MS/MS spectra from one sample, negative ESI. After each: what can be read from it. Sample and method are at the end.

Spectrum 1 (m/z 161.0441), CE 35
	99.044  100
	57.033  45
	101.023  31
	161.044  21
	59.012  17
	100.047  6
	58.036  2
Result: Composition C6H9O5-; not identified further. A better scan would help confirm this. Much of the strong signal is not assigned to this ion. Retention 7.8 min.

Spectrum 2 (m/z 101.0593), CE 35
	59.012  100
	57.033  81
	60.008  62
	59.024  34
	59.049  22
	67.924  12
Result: Neutral losses: C3H6 to 59.012. No confident formula. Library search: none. The spectrum may be mixed. Retention 12.8 min.

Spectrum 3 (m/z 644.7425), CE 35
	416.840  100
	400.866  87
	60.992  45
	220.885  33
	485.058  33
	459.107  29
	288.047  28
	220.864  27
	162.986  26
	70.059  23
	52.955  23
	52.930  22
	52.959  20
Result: Reads as inorganic or metal-containing ion. Retention 16.8 min.

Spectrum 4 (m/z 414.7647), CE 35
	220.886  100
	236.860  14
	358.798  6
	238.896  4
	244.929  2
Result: Reads as inorganic or metal-containing ion. Retention 17.1 min.

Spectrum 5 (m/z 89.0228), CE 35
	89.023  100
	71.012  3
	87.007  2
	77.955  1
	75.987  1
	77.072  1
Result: Neutral losses: H2O to 71.012. No confident formula. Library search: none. Retention 4.7 min.

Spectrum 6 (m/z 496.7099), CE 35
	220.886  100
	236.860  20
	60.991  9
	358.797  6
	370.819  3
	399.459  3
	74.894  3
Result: Reads as inorganic or metal-containing ion. Retention 17.5 min.

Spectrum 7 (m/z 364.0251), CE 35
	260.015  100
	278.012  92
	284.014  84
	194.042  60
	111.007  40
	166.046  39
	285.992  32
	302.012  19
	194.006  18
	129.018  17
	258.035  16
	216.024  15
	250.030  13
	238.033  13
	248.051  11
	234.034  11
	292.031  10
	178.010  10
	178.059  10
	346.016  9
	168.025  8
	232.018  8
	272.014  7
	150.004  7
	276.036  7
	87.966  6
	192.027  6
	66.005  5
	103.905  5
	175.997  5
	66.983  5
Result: Tentative formulas, best first: C14H12N3O5P2-, score 0.15. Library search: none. Retention 12.5 min.

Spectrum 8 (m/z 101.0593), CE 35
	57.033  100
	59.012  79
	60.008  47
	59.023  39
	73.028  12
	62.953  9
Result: Neutral losses: C2H4 to 73.028, C3H6 to 59.012. No confident formula. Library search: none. Retention 12.4 min.

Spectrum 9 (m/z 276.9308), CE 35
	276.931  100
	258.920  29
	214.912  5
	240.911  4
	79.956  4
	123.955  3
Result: Neutral losses: H2O to 258.920, 2 H2O to 240.911. No confident formula. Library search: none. Retention 24.8 min.

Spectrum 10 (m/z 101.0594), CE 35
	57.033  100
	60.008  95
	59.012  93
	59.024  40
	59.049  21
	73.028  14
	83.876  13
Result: Neutral losses: C3H6 to 59.012. Low-mass fragments fit 73.028 C3H5O2-. No confident formula. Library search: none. The spectrum may be mixed. Retention 11.3 min.

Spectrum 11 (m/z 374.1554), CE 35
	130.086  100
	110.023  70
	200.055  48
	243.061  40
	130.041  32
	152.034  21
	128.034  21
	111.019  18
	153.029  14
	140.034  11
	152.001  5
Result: Best ion formula, uncertain: C15H24N3O8-. Retention 4.6 min.
Peak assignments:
- m/z 243.061 C9H11N2O6-
- m/z 130.041 C7H4N3-

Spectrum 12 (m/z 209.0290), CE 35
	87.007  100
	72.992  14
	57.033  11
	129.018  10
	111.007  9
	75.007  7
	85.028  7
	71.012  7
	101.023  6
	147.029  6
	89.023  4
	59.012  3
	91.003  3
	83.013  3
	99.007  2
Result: Composition C6H9O8-; not identified further. Much of the strong signal is not assigned to this ion. Retention 6.1 min.

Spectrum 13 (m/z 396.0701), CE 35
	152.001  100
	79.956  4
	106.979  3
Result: Tentative formulas, best first: C18H13F3NO6-, score 0.27. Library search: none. Retention 4.6 min.

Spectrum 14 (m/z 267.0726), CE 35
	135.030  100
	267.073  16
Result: Tentatively Inosine, O=c1nc[nH]c2c1ncn2C1OC(CO)C(O)C1O or a related isomer (C10H12N4O5, [M-H]-). A better scan would help confirm this. Retention 5.3 min.
Peak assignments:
- m/z 267.073 C10H11N4O5- (precursor)
- m/z 135.030 C4H7O5-
Candidates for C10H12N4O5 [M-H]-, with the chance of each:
- Inosine, O=c1nc[nH]c2c1ncn2C1OC(CO)C(O)C1O: 0.43
- Allopurinol riboside, OCC1OC(n2ncc3c(O)ncnc32)C(O)C1O: 0.05
- 2-(hydroxymethyl)-5-(7H-purin-6-yloxy)oxolane-3,4-diol, OCC1OC(Oc2ncnc3nc[nH]c23)C(O)C1O: 0.04
- 2-(hydroxymethyl)-5-(2-hydroxypurin-9-yl)oxolane-3,4-diol, O=c1nc2c(c[nH]1)ncn2C1OC(CO)C(O)C1O: 0.03
- something else: 0.45

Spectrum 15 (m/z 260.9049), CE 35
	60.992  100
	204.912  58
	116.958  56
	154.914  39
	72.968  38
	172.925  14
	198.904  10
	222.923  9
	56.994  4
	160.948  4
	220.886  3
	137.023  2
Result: Reads as inorganic or metal-containing ion. Retention 17.1 min.

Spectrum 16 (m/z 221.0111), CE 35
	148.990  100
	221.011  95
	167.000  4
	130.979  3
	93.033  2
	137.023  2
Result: Reads as metal adduct ion. Retention 4.4 min.

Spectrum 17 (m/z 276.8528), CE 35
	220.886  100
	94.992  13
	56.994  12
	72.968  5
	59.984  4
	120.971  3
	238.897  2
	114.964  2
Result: Reads as inorganic or metal-containing ion. Retention 17.8 min.

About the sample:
Sample origin: Mus musculus
MS platform: Thermo Q Exactive Orbitrap
Study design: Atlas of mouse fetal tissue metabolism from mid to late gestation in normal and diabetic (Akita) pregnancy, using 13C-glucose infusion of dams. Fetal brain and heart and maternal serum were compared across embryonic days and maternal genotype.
Material: fetal brain
Time: embryonic day 18
Treatment: 13C-glucose infusion of dam for 3 hours
Health: diabetic pregnancy (hyperglycemic)
Genotype: Akita diabetic dam
Study: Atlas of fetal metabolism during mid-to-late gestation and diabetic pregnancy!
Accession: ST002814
